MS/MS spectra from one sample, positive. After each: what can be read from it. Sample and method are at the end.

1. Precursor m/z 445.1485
(287.0553, 555) <C15H11O6+>, (303.0496, 896) <C15H11O7+>, (304.0550, 59), (445.1476, 999) <precursor>
-> Tentative composition C23H25O9+. Class: Flavonoids. Confidence 0.58. RT 4.0 min.

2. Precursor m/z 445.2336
(137.0585, 495) <C8H9O2+>, (147.0437, 286) <C9H7O2+>, (179.0686, 117), (233.0801, 108) <C13H13O4+>, (250.1432, 999) <C14H20NO3+>, (251.1451, 120)
(267.1698, 587) <C14H23N2O3+>, (268.1765, 85) <C11H26NO6+>, (287.0899, 233) <C16H15O5+>, (445.2322, 101) <precursor>
-> Tentatively JBIR-94, COc1cc(CCC(=O)NCCCCNC(=O)CCc2ccc(O)c(OC)c2)ccc1O (C24H32N2O6, [M+H]+). Class: Phenols. Confidence 0.64. RT 4.2 min.
Structure candidates for C24H32N2O6 [M+H]+, most likely first: JBIR-94, COc1cc(CCC(=O)NCCCCNC(=O)CCc2ccc(O)c(OC)c2)ccc1O, p=0.64; not listed, p=0.36

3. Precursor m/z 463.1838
(89.0618, 26), (133.0845, 43), (147.0434, 52) <C9H7O2+ coumaroyl acylium>, (199.0347, 30) <C7H7N2O5+>, (301.0696, 580), (302.0698, 121)
(303.0764, 29), (317.0664, 34), (448.1590, 40), (463.1840, 999) <precursor>
-> Likely Diferuloyl putrescine, COc1cc(C=CC(=O)NCCCCNC(=O)C=Cc2ccc(O)c(OC)c2)ccc1O (C24H28N2O6, [M+Na]+). Class: Cinnamic acids and derivatives. This ion alone may not settle the call. Confidence 0.80. RT 4.3 min.

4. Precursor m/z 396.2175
(167.0703, 266) <C9H11O3+>, (174.0906, 119) <C11H12NO+>, (200.1051, 119), (201.1154, 100) <C13H15NO+•>, (202.1201, 229), (214.1216, 130) <C14H16NO+>
(228.1381, 999) <C15H18NO+>, (229.1424, 206), (242.1537, 247) <C16H20NO+>, (396.2193, 631) <precursor>
-> Tentative composition C24H30NO4+. Confidence 0.87. RT 4.5 min.

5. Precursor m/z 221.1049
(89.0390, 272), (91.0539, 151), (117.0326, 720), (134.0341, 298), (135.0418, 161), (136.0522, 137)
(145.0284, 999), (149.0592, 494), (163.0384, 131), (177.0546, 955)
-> Likely calcium adduct ion: CaC6H19N3O3+. Confidence 0.62. RT 4.5 min.

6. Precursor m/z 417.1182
(132.0566, 871) <C9H8O+•>, (160.0513, 470) <C10H8O2+•>, (161.0598, 999) <C10H9O2+>, (167.0698, 459) <C9H11O3+>, (173.0599, 864) <C11H9O2+>, (192.0779, 700) <C11H12O3+•>
(205.0867, 882) <C12H13O3+>, (207.0280, 457) <C10H7O5+>, (217.0867, 610) <C13H13O3+>, (367.0823, 887) <C20H15O7+ (loss of CH6O2)>
-> [M+H]+ of C21H20O9; a weak lead is Cleomiscosin C, COc1cc(C2Oc3c(OC)cc4ccc(=O)oc4c3OC2CO)cc(OC)c1O or something close to it. Confidence 0.52. RT 4.6 min.
Structure candidates for C21H20O9 [M+H]+, most likely first: Cleomiscosin C, COc1cc(C2Oc3c(OC)cc4ccc(=O)oc4c3OC2CO)cc(OC)c1O, p=0.21; Clemiscosin D, COc1cc(C2Oc3c(c(OC)cc4ccc(=O)oc34)OC2CO)cc(OC)c1O, p=0.08; Aleuritin, COc1cc(C2Oc3c(OC)cc4oc(=O)ccc4c3OC2CO)cc(OC)c1O, p=0.07; not listed, p=0.64

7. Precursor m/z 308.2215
(122.0607, 49) <C7H8NO+>, (136.0767, 62), (178.1203, 27), (179.1296, 106) <C11H17NO+•>, (192.1360, 33), (262.2156, 125) <C17H28NO+ (loss of CH2O2)>
(290.2110, 615) <C18H28NO2+ (loss of H2O)>, (291.2166, 107), (308.2221, 999) <precursor>
-> Likely formula C18H29NO3 ([M+H]+, ion C18H30NO3+). A better scan would help confirm this. Confidence 0.91. RT 4.7 min.
Structure candidates for C18H29NO3 [M+H]+, most likely first: 1-hydroxy-12-(5-hydroxy-6-methylpyridin-2-yl)dodecan-6-one, Cc1nc(CCCCCCC(=O)CCCCCO)ccc1O, p=0.05; 12-(4-hydroxyanilino)dodecanoic acid, O=C(O)CCCCCCCCCCCNc1ccc(O)cc1, p=0.03; O=C(O)CC1(CN2CC3(CCCCC3)CC2=O)CCCCC1, p=0.03; not listed, p=0.89

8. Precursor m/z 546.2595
(134.0973, 143) <C9H12N+>, (147.0437, 999) <C9H7O2+>, (148.0459, 108), (204.1017, 300) <C12H14NO2+>, (219.1503, 261) <C13H19N2O+>, (364.2025, 440) <C22H26N3O2+>
(365.2049, 116), (382.2114, 469) <C22H28N3O3+>, (383.2172, 184), (400.2203, 107) <C22H30N3O4+>
-> Likely formula C31H35N3O6 ([M+H]+, ion C31H36N3O6+). Confidence 0.72. RT 4.8 min.

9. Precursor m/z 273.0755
(119.0492, 105) <C8H7O+>, (147.0439, 263) <C9H7O2+>, (149.0229, 53) <C8H5O3+>, (153.0181, 845) <C7H5O4+>, (154.0208, 54), (215.0699, 218) <C13H11O3+ (loss of C2H2O2)>
(243.0645, 153) <C14H11O4+ (loss of CH2O)>, (253.0495, 78), (271.0598, 999), (273.0741, 89) <precursor>
-> Likely formula C15H12O5 ([M+H]+, ion C15H13O5+). Confidence 0.99. RT 4.9 min.

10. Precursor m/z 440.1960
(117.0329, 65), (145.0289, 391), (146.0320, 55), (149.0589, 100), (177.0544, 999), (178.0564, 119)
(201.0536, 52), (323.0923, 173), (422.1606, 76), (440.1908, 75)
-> Reads as metal adduct ion. Confidence 0.59. RT 4.9 min.

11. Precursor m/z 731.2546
(121.0646, 290) <C8H9O+>, (151.0385, 172) <C8H7O3+>, (165.0543, 999) <C9H9O3+>, (166.0581, 104), (193.0480, 106) <C10H9O4+>, (207.0629, 41)
(463.1374, 42) <C26H23O8+>, (477.1556, 199) <C27H25O8+>, (478.1565, 63), (495.1663, 148) <C27H27O9+>
-> Tentative composition C36H43O16+. Confidence 0.69. RT 4.9 min.

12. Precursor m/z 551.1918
(121.0653, 111) <C8H9O+>, (165.0549, 999) <C9H9O3+>, (166.0572, 86), (167.0698, 78) <C9H11O3+>, (177.0558, 112), (179.0305, 59)
(241.0824, 51), (367.1231, 76), (477.1528, 189) <C27H25O8+ (loss of C3H6O2)>, (478.1609, 65)
-> Tentative composition C30H31O10+. Confidence 0.50. RT 4.9 min.

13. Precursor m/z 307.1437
(91.0556, 46), (119.0502, 128), (144.0815, 267) <C10H10N+>, (147.0440, 999) <C9H7O2+>, (148.0477, 165)
-> Tentatively O=C(C=Cc1ccc(O)cc1)NCCc1c[nH]c2ccccc12 (C19H18N2O2, [M+H]+). Class: Indoles and derivatives. Confidence 0.57. RT 5.1 min.
Structure candidates for C19H18N2O2 [M+H]+, most likely first: O=C(C=Cc1ccc(O)cc1)NCCc1c[nH]c2ccccc12, p=0.57; O=C(C=Cc1ccc(O)cc1)NCCc1cc2ccccc2[nH]1, p=0.03; not listed, p=0.40

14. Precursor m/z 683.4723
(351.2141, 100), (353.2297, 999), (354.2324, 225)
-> Tentative composition C36H68NaO10+. Confidence 0.52. RT 5.2 min.

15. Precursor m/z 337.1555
(117.0327, 169) <C8H5O+>, (144.0807, 216) <C10H10N+>, (145.0280, 812) <C9H5O2+>, (146.0315, 135), (149.0590, 160) <C9H9O2+>, (177.0547, 999) <C10H9O3+ feruloyl acylium>
(178.0598, 127)
-> Likely COc1cc(C=CC(=O)NCCc2c[nH]c3ccccc23)ccc1O (C20H20N2O3, [M+H]+). Confidence 0.75. RT 5.2 min.
Structure candidates for C20H20N2O3 [M+H]+, most likely first: COc1cc(C=CC(=O)NCCc2c[nH]c3ccccc23)ccc1O, p=0.75; not listed, p=0.25

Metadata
Source given for the study: food metagenome
Instrument: maXis
Preparation in this study: Ethanol extraction of food samples; C18 reversed-phase UHPLC on a Bruker maXis Impact, positive-mode LC-MS/MS.
Run details: extract: ethanol; material: primate browse biscuit 57; food group: Grain_mixtures_zoo_foods_corn_base; method: C18 RP-UHPLC, positive mode, maXis Impact
Project: GFOP - Food - Plate15 grain
Keywords: Global FoodOmics, GFOP, food, grain, metabolome, microbiome
